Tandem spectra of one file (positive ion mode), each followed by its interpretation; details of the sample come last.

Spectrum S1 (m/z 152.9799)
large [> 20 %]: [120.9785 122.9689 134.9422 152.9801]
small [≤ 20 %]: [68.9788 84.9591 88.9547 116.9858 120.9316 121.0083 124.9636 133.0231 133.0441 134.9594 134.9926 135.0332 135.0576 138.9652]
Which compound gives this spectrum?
Reads as inorganic or metal-containing ion. Estimated probability 0.80. Eluted at 1442 s.

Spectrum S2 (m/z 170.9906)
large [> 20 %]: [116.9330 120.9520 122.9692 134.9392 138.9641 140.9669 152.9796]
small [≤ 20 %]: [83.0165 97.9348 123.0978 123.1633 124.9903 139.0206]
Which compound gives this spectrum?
Reads as inorganic or metal-containing ion. Estimated probability 0.80. Eluted at 1443 s.

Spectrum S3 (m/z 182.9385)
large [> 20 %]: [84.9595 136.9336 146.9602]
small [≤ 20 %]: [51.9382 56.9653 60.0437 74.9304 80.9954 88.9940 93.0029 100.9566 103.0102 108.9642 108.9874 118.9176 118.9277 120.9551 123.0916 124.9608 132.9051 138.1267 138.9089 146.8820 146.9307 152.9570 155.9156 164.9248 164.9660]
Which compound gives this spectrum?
Reads as inorganic or metal-containing ion. Estimated probability 0.80. Eluted at 1443 s.

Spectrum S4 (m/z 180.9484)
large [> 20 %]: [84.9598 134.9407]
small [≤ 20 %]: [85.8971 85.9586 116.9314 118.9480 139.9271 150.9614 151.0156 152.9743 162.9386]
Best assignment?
Reads as inorganic or metal-containing ion. Estimated probability 0.80. Eluted at 1446 s.

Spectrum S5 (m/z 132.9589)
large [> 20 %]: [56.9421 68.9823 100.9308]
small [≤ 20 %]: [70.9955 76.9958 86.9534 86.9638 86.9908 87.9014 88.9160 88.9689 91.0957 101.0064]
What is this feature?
Reads as inorganic or metal-containing ion. Estimated probability 0.80. Eluted at 1446 s.

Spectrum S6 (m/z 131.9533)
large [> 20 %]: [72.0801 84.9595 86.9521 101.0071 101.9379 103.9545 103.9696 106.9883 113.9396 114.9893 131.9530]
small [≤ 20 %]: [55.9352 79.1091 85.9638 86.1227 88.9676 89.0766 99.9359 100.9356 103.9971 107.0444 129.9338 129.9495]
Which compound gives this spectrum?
Reads as inorganic or metal-containing ion. Estimated probability 0.65. Eluted at 1447 s.

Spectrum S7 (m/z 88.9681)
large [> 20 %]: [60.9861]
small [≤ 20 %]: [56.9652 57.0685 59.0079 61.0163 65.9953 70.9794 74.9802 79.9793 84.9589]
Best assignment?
Reads as inorganic or metal-containing ion. Estimated probability 0.80. Eluted at 1448 s.

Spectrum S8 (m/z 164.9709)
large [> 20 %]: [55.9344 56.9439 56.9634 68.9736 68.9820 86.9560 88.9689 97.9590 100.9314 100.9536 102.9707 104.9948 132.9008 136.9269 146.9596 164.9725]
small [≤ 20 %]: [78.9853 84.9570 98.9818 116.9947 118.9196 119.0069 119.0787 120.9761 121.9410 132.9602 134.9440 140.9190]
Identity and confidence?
Reads as inorganic or metal-containing ion. Estimated probability 0.65. Eluted at 1448 s.

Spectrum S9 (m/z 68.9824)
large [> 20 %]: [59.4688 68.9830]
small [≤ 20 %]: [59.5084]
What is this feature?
Reads as inorganic or metal-containing ion. A better scan would help confirm this. Estimated probability 0.71. Eluted at 1450 s.

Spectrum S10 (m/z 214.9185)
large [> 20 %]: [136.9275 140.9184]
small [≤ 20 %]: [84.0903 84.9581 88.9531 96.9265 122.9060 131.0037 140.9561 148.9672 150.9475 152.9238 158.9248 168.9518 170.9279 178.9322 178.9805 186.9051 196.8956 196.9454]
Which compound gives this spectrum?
Reads as inorganic or metal-containing ion. Estimated probability 0.65. Eluted at 1450 s.

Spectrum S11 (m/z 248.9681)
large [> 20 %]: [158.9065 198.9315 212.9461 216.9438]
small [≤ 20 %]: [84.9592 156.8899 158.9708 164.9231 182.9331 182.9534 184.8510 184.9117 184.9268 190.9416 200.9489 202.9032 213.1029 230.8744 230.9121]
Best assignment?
Reads as inorganic or metal-containing ion. Estimated probability 0.80. Eluted at 1450 s.

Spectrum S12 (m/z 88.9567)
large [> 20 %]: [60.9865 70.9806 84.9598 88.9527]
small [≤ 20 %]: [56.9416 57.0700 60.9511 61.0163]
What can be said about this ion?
Reads as inorganic or metal-containing ion. Estimated probability 0.80. Eluted at 1452 s.

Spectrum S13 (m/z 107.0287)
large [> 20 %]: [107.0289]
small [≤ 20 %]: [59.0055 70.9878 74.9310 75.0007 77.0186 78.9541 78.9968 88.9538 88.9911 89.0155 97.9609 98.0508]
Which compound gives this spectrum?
Precursor loses C2H4 to 78.9968, CH2O to 77.0186. Eluted at 1453 s.

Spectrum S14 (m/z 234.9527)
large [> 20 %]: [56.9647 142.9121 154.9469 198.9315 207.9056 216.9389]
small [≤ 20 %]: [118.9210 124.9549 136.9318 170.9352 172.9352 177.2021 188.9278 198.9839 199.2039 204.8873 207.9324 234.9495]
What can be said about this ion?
Reads as inorganic or metal-containing ion. Estimated probability 0.65. Eluted at 1454 s.

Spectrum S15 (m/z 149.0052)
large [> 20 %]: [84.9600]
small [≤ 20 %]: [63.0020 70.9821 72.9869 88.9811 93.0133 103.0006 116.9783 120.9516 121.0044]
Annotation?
Reads as inorganic or metal-containing ion. Estimated probability 0.80. Eluted at 1455 s.

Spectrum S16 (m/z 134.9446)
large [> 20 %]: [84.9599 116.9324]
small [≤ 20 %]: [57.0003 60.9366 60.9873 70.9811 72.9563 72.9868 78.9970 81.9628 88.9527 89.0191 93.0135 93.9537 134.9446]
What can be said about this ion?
Reads as inorganic or metal-containing ion. Estimated probability 0.80. Eluted at 1455 s.

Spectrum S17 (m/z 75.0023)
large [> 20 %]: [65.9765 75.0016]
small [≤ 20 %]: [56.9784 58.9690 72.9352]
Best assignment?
Reads as inorganic or metal-containing ion. Estimated probability 0.80. Eluted at 1457 s.

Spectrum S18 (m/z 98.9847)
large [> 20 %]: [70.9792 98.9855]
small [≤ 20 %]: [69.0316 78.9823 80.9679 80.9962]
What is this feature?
Reads as inorganic or metal-containing ion. Estimated probability 0.80. Eluted at 1458 s.

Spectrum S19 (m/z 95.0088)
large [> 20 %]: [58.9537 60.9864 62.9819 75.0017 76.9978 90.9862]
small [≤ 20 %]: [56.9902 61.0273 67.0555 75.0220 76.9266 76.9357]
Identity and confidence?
Precursor loses H2O to 76.9978, HF to 75.0017, CH4O to 62.9819. Eluted at 1460 s.

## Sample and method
Acquired on: 6545 Q-TOF LC/MS
This injection: run type: pooled QC
Study: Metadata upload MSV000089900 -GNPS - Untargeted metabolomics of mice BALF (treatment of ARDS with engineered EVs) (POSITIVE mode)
